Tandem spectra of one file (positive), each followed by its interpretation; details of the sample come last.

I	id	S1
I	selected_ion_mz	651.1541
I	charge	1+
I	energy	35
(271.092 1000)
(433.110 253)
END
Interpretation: The ion is C29H31O17+. A better scan would help confirm this. Much of the strong signal is not assigned to this ion. Observed at 2810 s.

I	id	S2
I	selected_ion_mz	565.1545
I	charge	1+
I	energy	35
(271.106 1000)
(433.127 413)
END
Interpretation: Tentative composition C26H29O14+. A better scan would help confirm this. Much of the strong signal is not assigned to this ion. Observed at 2810 s.

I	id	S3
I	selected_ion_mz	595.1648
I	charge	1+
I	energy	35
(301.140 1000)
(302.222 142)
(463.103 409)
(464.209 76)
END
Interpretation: Tentative composition C27H31O15+. A better scan would help confirm this. Much of the strong signal is not assigned to this ion. Observed at 2808 s.

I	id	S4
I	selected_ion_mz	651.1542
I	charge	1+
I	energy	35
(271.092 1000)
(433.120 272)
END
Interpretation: The ion is C29H31O17+. A better scan would help confirm this. Much of the strong signal is not assigned to this ion. Observed at 2812 s.

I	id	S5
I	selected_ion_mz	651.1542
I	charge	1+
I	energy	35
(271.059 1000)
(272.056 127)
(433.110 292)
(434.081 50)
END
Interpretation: The ion is C29H31O17+. A better scan would help confirm this. Estimated probability 0.98. Observed at 2812 s.
Assigned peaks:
m/z 271.059 C15H11O5+

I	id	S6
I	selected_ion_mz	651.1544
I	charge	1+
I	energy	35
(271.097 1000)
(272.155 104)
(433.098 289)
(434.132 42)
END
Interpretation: The ion is C29H31O17+. A better scan would help confirm this. Estimated probability 0.95. Observed at 2808 s.
Assigned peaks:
m/z 271.097 C16H15O4+
m/z 272.155 C21H20+•
m/z 433.098 C17H21O13+

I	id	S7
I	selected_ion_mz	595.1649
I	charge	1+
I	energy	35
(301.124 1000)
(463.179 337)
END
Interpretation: The ion is C27H31O15+. A better scan would help confirm this. Observed at 2811 s.

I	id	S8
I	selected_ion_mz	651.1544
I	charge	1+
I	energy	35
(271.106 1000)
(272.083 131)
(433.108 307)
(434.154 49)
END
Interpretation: The ion is C29H31O17+. A better scan would help confirm this. Much of the strong signal is not assigned to this ion. Observed at 2809 s.

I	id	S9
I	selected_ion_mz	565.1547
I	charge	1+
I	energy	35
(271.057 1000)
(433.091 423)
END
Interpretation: Tentative composition C26H29O14+. Observed at 2811 s.

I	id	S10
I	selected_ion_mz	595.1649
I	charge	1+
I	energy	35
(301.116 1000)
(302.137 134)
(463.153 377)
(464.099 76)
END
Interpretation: Tentative composition C27H31O15+. A better scan would help confirm this. Much of the strong signal is not assigned to this ion. Observed at 2811 s.

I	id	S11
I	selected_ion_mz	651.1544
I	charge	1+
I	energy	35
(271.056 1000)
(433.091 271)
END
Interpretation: The ion is C29H31O17+. A better scan would help confirm this. Estimated probability 0.98. Observed at 2809 s.

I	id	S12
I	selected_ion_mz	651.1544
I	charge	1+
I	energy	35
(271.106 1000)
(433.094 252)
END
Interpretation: The ion is C29H31O17+. A better scan would help confirm this. Much of the strong signal is not assigned to this ion. Observed at 2808 s.

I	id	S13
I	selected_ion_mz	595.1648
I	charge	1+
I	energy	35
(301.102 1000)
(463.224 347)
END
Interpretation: Tentative composition C27H31O15+. Estimated probability 0.89. Observed at 2808 s.
Assigned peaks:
m/z 301.102 C24H13+

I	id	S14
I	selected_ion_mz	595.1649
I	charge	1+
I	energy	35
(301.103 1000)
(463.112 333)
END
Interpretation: Tentative composition C27H31O15+. A better scan would help confirm this. Observed at 2809 s.

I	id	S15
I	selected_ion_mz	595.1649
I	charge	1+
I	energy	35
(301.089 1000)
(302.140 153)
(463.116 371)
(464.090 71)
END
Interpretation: Tentative composition C27H31O15+. A better scan would help confirm this. Observed at 2810 s.

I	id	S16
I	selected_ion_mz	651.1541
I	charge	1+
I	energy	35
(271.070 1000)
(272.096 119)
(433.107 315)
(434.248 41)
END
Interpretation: The ion is C29H31O17+. A better scan would help confirm this. Much of the strong signal is not assigned to this ion. Observed at 2811 s.

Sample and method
Listed for the study as a whole: Petroselinum crispum, blank sample
Acquired on: LTQ-FT (Thermo Fisher Scientific)
This injection: treatment: cultivation shelf grown, 15N labeled; organism: Petroselinum crispum; cultivar: Paramount; tissue: shoot
Study: LC-MS analysis of parsley
Repository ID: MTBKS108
